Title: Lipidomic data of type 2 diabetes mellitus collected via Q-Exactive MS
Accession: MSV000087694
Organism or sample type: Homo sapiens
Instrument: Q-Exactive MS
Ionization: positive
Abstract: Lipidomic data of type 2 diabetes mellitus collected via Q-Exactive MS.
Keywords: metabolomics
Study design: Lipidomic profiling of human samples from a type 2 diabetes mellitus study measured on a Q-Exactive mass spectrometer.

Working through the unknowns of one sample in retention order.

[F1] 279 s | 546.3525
546.3521; 90 <precursor>
488.2859; 4
487.2787; 41
342.3073; 3
341.3044; 43
195.0357; 12
184.0731; 7
146.9815; 100 <C2H5NaO4P+>
116.9680; 9
109.1012; 4
104.1073; 10 <C5H14NO+>
97.1016; 4 <C7H13+>
95.0859; 10 <C7H11+>
86.0969; 41 <C5H12N+>
85.1016; 10 <C6H13+>
83.0862; 4 <C6H11+>
81.0705; 5 <C6H9+>
71.0862; 15 <C5H11+>
71.0735; 4
67.0548; 4
57.0706; 12 <C4H9+>
57.0341; 3
Identity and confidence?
Ion C26H54NNaO7P+, likely [M+Na]+ of C26H54NO7P; structure open.

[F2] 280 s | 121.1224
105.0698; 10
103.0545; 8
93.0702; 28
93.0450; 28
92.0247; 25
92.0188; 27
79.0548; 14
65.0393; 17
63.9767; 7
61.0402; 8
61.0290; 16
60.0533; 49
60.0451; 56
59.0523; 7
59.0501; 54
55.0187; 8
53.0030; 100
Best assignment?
No confident formula. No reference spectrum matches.

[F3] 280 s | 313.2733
313.2724; 12 <precursor>
299.2578; 100
281.2472; 12
263.2366; 23
245.2261; 13 <C18H29+ (loss of CH8O3)>
123.1168; 12 <C9H15+>
111.1173; 19 <C8H15+>
109.1013; 29 <C8H13+>
107.0856; 10 <C8H11+>
99.0808; 18 <C6H11O+>
97.1017; 53 <C7H13+>
95.0860; 50 <C7H11+>
85.1016; 12 <C6H13+>
85.0654; 16 <C5H9O+>
83.0861; 46 <C6H11+>
81.0704; 42 <C6H9+>
71.0862; 31 <C5H11+>
71.0498; 14 <C4H7O+>
69.0706; 57 <C5H9+>
67.0549; 19 <C5H7+>
57.0707; 28 <C4H9+>
55.0550; 11 <C4H7+>
Identity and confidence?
Ion C19H37O3+, likely [M+H]+ of C19H36O3; structure open. Likely class: Fatty Acyls.

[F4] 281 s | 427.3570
427.3565; 27 <precursor>
205.1221; 13 <C13H17O2+>
203.1057; 4
191.1064; 8 <C12H15O2+>
177.0907; 8 <C11H13O2+>
175.1115; 3
166.0943; 3
165.0908; 100 <C10H13O2+>
163.1114; 8 <C11H15O+>
149.0960; 10 <C10H13O+>
137.0959; 3
111.1168; 3
109.1014; 5 <C8H13+>
97.1015; 8 <C7H13+>
95.0859; 8 <C7H11+>
85.0290; 7 <C4H5O2+>
83.0860; 12 <C6H11+>
81.0704; 9 <C6H9+>
71.0862; 5 <C5H11+>
69.0706; 34 <C5H9+>
57.0707; 7 <C4H9+>
55.0550; 5 <C4H7+>
Which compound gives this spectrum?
Tentatively CC(C)=CCCC(C)=CCCC(C)CCCC1(C)CCc2c(C)c(O)c(C)c(C)c2O1 or a related isomer (C29H46O2, [M+H]+).
Structure candidates for C29H46O2 [M+H]+, most likely first: 0.41 CC(C)=CCCC(C)=CCCC(C)CCCC1(C)CCc2c(C)c(O)c(C)c(C)c2O1 | 0.59 not listed

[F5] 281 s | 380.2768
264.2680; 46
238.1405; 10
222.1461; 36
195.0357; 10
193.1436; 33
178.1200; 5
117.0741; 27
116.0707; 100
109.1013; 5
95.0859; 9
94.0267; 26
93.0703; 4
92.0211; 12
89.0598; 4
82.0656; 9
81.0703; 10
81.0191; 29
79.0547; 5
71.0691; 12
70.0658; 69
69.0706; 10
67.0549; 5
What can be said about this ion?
Small ions: 116.0707 C5H10NO2+, 95.0859 C7H11+, 82.0656 C5H8N+, 81.0703 C6H9+, 70.0658 C4H8N+, 69.0706 C5H9+. No confident formula. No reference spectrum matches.

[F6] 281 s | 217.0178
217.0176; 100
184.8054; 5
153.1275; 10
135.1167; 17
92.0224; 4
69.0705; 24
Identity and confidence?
No confident formula. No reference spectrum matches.

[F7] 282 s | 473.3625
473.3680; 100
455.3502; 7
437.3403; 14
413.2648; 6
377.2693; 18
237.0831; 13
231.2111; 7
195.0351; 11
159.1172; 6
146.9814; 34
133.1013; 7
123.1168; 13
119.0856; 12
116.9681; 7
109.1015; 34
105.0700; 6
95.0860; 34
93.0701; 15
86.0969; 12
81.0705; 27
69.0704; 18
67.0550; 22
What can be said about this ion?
Small ions: 159.1172 C12H15+, 133.1013 C10H13+, 123.1168 C9H15+, 119.0856 C9H11+, 109.1015 C8H13+, 105.0700 C8H9+, 95.0860 C7H11+, 93.0701 C7H9+, 86.0969 C5H12N+, 81.0705 C6H9+, 69.0704 C5H9+. No confident formula. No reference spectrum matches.

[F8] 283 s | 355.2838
337.2744; 10 <C21H37O3+ (loss of H2O)>
263.2369; 20 <C18H31O+ (loss of C3H8O3)>
245.2259; 15
135.1168; 6 <C10H15+>
123.1170; 8 <C9H15+>
121.1016; 10 <C9H13+>
111.1172; 7 <C8H15+>
109.1014; 13 <C8H13+>
104.0790; 7
103.0757; 100 <C5H11O2+>
97.1015; 14 <C7H13+>
95.0860; 31 <C7H11+>
93.0702; 8 <C7H9+>
87.0445; 10 <C4H7O2+>
83.0861; 17 <C6H11+>
81.0704; 29 <C6H9+>
71.0862; 12 <C5H11+>
69.0705; 13 <C5H9+>
67.0548; 15 <C5H7+>
59.0499; 26 <C3H7O+>
57.0706; 11 <C4H9+>
55.0550; 10 <C4H7+>
What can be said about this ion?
Ion C21H39O4+, likely [M+H]+ of C21H38O4; structure open. This scan alone may not settle the call.
